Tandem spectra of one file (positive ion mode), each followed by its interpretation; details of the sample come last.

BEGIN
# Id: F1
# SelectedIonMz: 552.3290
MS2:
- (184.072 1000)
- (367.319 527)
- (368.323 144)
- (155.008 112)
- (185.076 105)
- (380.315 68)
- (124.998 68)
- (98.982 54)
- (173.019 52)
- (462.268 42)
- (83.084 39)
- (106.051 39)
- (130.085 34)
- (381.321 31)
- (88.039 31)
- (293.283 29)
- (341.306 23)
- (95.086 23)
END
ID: A weak lead: LPS 20:1, C26H50NO9P, [M+H]+. Confidence 0.62. Observed at 426 s.
Peaks:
- m/z 98.982 H4O4P+
- m/z 124.998 C2H6O4P+
- m/z 155.008 C3H8O5P+
- m/z 173.019 C3H10O6P+
- m/z 184.072 C5H15NO4P+
- m/z 367.319 C23H43O3+

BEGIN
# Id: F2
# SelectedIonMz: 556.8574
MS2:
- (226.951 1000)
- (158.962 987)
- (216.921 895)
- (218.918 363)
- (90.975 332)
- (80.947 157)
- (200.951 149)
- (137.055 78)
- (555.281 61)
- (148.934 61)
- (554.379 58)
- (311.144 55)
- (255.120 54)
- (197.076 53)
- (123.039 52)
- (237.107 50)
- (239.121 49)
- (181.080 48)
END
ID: Likely inorganic or metal-containing ion. Confidence 0.80. Observed at 633 s.

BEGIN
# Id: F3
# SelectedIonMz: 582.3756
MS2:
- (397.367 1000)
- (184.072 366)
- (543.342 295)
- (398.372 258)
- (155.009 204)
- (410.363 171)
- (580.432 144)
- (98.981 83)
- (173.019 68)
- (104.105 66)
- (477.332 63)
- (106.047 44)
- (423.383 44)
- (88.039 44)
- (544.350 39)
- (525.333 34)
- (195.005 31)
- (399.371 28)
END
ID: Composition C28H57NO9P+; not identified further. This scan alone may not settle the call. Observed at 500 s.

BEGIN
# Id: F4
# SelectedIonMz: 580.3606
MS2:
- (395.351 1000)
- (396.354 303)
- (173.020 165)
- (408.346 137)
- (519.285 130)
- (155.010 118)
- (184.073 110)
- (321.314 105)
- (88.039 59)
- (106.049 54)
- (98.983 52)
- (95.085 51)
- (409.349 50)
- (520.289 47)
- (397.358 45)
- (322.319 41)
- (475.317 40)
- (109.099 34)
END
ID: Composition C28H55NO9P+; not identified further. Observed at 462 s.

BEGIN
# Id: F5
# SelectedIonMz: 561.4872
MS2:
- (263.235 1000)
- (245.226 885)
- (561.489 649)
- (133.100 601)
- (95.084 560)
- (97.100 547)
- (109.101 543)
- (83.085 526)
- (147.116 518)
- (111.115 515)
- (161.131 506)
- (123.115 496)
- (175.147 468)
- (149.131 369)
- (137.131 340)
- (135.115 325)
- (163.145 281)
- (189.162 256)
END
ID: Fragments with one fitting formula: 161.131 C12H17+, 149.131 C11H17+, 147.116 C11H15+, 137.131 C10H17+, 135.115 C10H15+, 133.100 C10H13+, 123.115 C9H15+, 109.101 C8H13+, 97.100 C7H13+, 95.084 C7H11+, 83.085 C6H11+. Observed at 484 s.

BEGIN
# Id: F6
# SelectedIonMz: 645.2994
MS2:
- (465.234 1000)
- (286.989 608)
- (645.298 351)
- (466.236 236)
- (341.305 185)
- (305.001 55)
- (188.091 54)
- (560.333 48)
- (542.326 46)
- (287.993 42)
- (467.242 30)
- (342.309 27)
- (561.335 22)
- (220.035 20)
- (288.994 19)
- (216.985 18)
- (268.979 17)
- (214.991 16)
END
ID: Mass differences fit C6H12O6 to 465.234. Formula candidates: C28H50KN2O12+ 0.09. Observed at 412 s.

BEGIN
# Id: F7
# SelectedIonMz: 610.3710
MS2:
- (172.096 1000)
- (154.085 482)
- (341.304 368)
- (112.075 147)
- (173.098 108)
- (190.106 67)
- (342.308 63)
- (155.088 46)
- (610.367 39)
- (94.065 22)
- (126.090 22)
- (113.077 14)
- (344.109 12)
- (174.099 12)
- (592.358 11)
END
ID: Ion C29H57NO10P+, likely [M+H]+ of C29H56NO10P; structure open. Class: Glycerophospholipids. Confidence 0.98. Observed at 431 s.
Peaks:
- m/z 112.075 C6H10NO+
- m/z 154.085 C8H12NO2+
- m/z 172.096 C8H14NO3+
- m/z 190.106 C8H16NO4+
- m/z 610.367 precursor
Ranked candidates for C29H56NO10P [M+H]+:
- CCCCCCCCCCCCCCCCCC(=O)OCC(O)COP(=O)(O)OCC(NC(=O)CCCC)C(=O)O, p=0.24
- CCCCCCCCCCCCCCCCCC(=O)OCC(O)COP(=O)(O)OCCNC(=O)CCCCC(=O)O (in silico), p=0.03
- other, p=0.73

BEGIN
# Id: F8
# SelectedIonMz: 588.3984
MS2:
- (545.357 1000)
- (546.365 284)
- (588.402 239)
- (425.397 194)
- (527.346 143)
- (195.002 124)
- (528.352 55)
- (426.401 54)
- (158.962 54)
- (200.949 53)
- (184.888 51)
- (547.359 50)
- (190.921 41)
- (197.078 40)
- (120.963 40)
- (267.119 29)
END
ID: Composition C29H60NNaO7P+; not identified further. This ion alone may not settle the call. Observed at 534 s.

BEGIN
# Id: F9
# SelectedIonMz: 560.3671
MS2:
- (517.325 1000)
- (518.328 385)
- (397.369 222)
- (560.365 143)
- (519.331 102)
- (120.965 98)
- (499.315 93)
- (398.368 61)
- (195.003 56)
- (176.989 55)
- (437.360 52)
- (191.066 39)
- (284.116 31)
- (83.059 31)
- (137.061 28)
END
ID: Composition C27H56NNaO7P+; not identified further. This ion alone may not settle the call. Observed at 495 s.

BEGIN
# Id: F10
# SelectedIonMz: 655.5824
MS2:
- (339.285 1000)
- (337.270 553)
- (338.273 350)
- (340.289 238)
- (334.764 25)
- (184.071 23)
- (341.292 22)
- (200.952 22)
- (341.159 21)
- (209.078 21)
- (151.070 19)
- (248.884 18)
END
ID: Composition C38H80NaO6+; not identified further. Observed at 499 s.

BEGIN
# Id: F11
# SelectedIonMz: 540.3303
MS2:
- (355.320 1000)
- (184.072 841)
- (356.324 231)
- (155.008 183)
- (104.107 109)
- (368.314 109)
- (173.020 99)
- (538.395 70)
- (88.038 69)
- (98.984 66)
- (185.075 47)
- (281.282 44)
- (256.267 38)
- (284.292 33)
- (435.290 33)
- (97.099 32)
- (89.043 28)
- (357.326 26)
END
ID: Composition C25H51NO9P+; not identified further. Class: Glycerophospholipids. Confidence 1.00. Observed at 435 s.
Peaks:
- m/z 88.038 C3H6NO2+
- m/z 98.984 H4O4P+
- m/z 104.107 C5H14NO+
- m/z 155.008 C3H8O5P+
- m/z 173.020 C3H10O6P+
- m/z 184.072 C5H15NO4P+
- m/z 281.282 C19H37O+
- m/z 368.314 C22H42NO3+

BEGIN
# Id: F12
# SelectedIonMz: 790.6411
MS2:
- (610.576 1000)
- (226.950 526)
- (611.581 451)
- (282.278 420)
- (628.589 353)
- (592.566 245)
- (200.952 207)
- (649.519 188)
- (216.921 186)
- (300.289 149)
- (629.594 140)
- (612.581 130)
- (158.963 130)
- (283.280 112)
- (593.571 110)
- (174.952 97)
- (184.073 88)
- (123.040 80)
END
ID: Composition C44H88NO10+; not identified further. Observed at 627 s.

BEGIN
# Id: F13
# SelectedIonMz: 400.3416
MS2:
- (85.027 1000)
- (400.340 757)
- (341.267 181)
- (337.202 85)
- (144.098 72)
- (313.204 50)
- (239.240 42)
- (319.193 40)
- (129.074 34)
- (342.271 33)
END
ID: Composition C23H46NO4+; not identified further. Class: Fatty Acyls. This scan alone may not settle the call. Confidence 0.98. Observed at 418 s.
Peaks:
- m/z 85.027 C4H5O2+
- m/z 341.267 C20H37O4+ (loss of C3H9N)
- m/z 400.340 precursor

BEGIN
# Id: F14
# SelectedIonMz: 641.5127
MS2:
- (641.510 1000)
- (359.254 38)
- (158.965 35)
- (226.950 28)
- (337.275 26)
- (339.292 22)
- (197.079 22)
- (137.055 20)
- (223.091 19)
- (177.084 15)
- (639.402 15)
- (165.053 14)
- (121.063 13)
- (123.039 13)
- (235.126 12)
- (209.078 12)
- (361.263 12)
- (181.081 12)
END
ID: Not annotated. Observed at 694 s.

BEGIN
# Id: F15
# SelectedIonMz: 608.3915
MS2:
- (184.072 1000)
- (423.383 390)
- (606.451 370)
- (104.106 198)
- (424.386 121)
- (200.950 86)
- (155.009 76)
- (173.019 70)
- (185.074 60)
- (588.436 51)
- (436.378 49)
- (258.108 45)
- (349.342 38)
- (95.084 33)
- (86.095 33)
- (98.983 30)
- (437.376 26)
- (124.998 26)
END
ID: A weak lead: LPS 24:1, C30H58NO9P, [M+H]+. Confidence 0.56. Observed at 506 s.
Peaks:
- m/z 104.106 C5H14NO+
- m/z 155.009 C3H8O5P+
- m/z 173.019 C3H10O6P+
- m/z 184.072 C5H15NO4P+
- m/z 258.108 C8H21NO6P+

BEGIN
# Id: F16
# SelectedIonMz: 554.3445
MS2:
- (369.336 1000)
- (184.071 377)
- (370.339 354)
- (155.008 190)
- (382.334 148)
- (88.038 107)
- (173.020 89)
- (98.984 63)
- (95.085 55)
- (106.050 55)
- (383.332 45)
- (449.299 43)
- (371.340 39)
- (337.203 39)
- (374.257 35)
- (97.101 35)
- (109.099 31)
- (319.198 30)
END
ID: Composition C26H53NO9P+; not identified further. Class: Glycerophospholipids. Confidence 1.00. Observed at 455 s.
Peaks:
- m/z 88.038 C3H6NO2+
- m/z 95.085 C7H11+
- m/z 98.984 H4O4P+
- m/z 155.008 C3H8O5P+
- m/z 173.020 C3H10O6P+
- m/z 184.071 C5H15NO4P+
- m/z 449.299 C23H46O6P+

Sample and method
Species: Mus musculus
Mass spectrometer: maXis
Preparation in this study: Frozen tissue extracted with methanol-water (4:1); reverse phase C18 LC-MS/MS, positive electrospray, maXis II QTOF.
Material: small intestine
Sex: male
Latitude and longitude as deposited: 32.88 N, 117.23 W
Medium: protein restricted
Extract: methanol-water (4:1)
Method: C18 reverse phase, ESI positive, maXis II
Treatment: gavage of labeled Tyr-CA
Dataset: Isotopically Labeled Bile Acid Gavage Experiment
